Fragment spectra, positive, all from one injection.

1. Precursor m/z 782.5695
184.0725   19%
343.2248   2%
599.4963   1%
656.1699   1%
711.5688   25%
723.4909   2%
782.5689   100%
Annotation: Likely formula C44H80NO8P ([M+H]+, ion C44H81NO8P+). Retention time: 589 s.
Peak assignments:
- 184.0725 C5H15NO4P+
- 711.5688 C42H80O6P+ (C2HNO2 lost)
- 723.4909 C41H72O8P+ (C3H9N lost)
- 782.5689 C44H81NO8P+ (precursor)

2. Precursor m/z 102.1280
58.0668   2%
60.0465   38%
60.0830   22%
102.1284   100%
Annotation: Ion formula probably C6H16N+. Retention time: 687 s.

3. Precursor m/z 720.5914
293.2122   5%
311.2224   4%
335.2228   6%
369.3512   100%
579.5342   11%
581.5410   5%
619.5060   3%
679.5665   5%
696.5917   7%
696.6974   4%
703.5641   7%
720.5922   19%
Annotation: Tentatively CCCCCC(O)C=CC1C(=O)C=CC1CC=CCCCC(=O)OC1CCC2(C)C(=CCC3C2CCC2(C)C(C(C)CCCC(C)C)CCC32)C1 (C47H74O4, [M+NH4]+). Retention time: 532 s.
Chance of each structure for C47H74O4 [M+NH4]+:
- 60% CCCCCC(O)C=CC1C(=O)C=CC1CC=CCCCC(=O)OC1CCC2(C)C(=CCC3C2CCC2(C)C(C(C)CCCC(C)C)CCC32)C1
- 40% something else
Peak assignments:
- 293.2122 C18H29O3+
- 311.2224 C18H31O4+
- 335.2228 C20H31O4+
- 369.3512 C27H45+
- 579.5342 C37H71O4+ (C10H7N lost)
- 679.5665 C45H75O4+ (C2H3N lost)
- 703.5641 C47H75O4+ (NH3 lost)
- 720.5922 C47H78NO4+ (precursor)

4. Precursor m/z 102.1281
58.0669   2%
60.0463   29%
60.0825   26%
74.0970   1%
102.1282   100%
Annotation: Ion formula probably C6H16N+. Retention time: 699 s.

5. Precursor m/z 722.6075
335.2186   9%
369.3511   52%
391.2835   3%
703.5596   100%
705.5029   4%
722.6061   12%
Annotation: Ion formula C47H80NO4+; adduct and structure open. A better scan would help confirm this. Some main peaks are unassigned, so the spectrum may be mixed. Retention time: 529 s.

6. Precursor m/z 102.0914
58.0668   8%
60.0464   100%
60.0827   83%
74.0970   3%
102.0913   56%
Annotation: Ion formula probably C5H12NO+. Retention time: 883 s.

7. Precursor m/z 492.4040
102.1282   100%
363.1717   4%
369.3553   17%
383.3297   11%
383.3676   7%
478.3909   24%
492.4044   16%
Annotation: Ion formula probably C30H54NO4+. Retention time: 659 s.
Peak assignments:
- 102.1282 C6H16N+
- 383.3297 C27H43O+ (C3H11NO3 lost)
- 383.3676 C28H47+ (C2H7NO4 lost)
- 478.3909 C29H52NO4+ (CH2 lost)
- 492.4044 C30H54NO4+ (precursor)

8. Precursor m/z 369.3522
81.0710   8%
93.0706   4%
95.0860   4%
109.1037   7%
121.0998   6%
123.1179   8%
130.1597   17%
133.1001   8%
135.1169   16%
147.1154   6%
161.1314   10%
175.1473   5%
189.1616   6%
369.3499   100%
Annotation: Ion formula probably C27H45+. A better scan would help confirm this. Retention time: 590 s.

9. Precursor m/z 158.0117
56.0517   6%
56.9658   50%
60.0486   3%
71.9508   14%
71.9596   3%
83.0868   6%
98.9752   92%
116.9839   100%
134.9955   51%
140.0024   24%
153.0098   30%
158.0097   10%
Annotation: Likely calcium adduct ion: CaC4H8NO3+. Retention time: 1077 s.

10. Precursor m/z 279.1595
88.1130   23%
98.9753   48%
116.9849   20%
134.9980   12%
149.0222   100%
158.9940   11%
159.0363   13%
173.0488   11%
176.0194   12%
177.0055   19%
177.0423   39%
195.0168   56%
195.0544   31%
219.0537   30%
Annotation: Likely formula C16H22O4 ([M+H]+, ion C16H23O4+). Some main peaks are unassigned, so the spectrum may be mixed. Retention time: 684 s.

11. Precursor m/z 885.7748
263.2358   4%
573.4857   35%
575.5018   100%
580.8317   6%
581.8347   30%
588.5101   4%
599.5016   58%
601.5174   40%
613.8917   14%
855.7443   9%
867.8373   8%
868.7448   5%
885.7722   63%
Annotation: Ion formula probably C56H102NO6+. Retention time: 614 s.

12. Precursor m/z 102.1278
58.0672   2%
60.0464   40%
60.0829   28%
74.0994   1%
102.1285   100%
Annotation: Ion formula probably C6H16N+. Retention time: 595 s.

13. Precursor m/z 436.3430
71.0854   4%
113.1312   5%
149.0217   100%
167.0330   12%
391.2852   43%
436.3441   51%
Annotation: Ion formula probably C26H46NO4+. This spectrum alone may not be enough to confirm it. Retention time: 585 s.

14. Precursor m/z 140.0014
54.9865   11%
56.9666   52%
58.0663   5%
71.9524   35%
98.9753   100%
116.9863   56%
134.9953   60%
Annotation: Reads as inorganic or metal-containing ion. Retention time: 1096 s.

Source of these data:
Source: Mus musculus
Time: 10 months
Material: plasma
Treatment: maternal Mediterranean high-fat diet, no BPA
Project: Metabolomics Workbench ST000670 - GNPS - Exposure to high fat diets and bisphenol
